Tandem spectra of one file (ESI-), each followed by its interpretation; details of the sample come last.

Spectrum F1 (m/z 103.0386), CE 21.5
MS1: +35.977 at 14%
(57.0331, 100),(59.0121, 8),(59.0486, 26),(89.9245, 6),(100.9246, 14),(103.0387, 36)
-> Precursor loses CO2 to 59.0486, CH2O2 to 57.0331. Eluted at 24.0 min.

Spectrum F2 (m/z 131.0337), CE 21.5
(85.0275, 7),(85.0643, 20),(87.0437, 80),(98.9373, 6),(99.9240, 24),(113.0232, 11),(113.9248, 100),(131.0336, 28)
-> Precursor loses CO2 to 87.0437. The spectrum may be mixed. Eluted at 24.0 min.

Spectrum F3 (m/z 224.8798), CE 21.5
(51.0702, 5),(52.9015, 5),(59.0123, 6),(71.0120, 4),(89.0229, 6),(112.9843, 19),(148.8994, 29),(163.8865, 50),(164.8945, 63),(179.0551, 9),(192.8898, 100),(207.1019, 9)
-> Reads as inorganic or metal-containing ion. Eluted at 24.0 min.

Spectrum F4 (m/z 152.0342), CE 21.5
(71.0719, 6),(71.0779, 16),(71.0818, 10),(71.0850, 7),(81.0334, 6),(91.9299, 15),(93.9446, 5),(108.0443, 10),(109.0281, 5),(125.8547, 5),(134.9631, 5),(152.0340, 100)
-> Reads as inorganic or metal-containing ion. This scan alone may not settle the call. Eluted at 24.0 min.

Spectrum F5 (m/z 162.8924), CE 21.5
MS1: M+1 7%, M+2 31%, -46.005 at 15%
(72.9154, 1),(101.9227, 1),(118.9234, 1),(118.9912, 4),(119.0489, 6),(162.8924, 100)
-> Reads as inorganic or metal-containing ion. This scan alone may not settle the call. Eluted at 24.0 min.

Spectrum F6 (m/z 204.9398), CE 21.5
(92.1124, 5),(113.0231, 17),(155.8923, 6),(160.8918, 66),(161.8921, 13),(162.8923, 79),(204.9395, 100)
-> Reads as inorganic or metal-containing ion. Eluted at 24.0 min.

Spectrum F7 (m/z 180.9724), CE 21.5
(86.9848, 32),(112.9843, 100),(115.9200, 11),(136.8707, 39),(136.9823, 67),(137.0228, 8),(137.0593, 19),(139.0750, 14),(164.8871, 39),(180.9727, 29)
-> Reads as inorganic or metal-containing ion. The spectrum may be mixed. Eluted at 24.0 min.

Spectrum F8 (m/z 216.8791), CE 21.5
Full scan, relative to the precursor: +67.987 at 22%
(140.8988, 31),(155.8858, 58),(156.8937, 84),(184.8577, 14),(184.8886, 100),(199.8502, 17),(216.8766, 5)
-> Reads as inorganic or metal-containing ion. Eluted at 24.0 min.

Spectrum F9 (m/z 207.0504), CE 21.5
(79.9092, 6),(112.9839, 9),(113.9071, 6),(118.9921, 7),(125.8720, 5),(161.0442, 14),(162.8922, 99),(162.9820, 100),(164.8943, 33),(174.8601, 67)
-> Reads as inorganic or metal-containing ion. The spectrum may be mixed. Eluted at 24.0 min.

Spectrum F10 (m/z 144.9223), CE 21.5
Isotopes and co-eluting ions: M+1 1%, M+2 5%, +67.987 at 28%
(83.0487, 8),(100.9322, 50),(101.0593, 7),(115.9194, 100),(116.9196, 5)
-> Reads as inorganic or metal-containing ion. Eluted at 24.0 min.

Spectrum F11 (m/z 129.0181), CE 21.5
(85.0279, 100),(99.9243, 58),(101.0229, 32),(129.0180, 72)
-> Reads as inorganic or metal-containing ion. This scan alone may not settle the call. The spectrum may be mixed. Eluted at 24.0 min.

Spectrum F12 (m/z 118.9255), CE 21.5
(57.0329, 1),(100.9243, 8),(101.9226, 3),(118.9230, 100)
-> Reads as inorganic or metal-containing ion. This scan alone may not settle the call. The spectrum may be mixed. Eluted at 24.0 min.

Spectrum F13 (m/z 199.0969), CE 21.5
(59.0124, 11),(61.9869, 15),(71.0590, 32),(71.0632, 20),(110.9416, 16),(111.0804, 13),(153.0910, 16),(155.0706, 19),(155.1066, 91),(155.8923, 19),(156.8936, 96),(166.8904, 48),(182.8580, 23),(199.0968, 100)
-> Precursor loses CO2 to 155.1066. The spectrum may be mixed. Eluted at 24.0 min.

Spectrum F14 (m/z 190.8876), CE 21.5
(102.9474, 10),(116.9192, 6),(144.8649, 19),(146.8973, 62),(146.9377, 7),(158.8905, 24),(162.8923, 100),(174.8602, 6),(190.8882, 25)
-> Reads as inorganic or metal-containing ion. Eluted at 24.0 min.

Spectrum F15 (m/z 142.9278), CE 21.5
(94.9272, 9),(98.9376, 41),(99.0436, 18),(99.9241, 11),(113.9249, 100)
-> Reads as inorganic or metal-containing ion. The spectrum may be mixed. Eluted at 24.0 min.

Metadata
Species: Solanum lycopersicum
Acquired on: Thermo Q Exactive Plus Orbitrap
Treatment: control (no waterlogging)
Material: roots
Method: C30 reversed phase, negative mode
Extract: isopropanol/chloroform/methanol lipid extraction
Strain: Moneymaker
This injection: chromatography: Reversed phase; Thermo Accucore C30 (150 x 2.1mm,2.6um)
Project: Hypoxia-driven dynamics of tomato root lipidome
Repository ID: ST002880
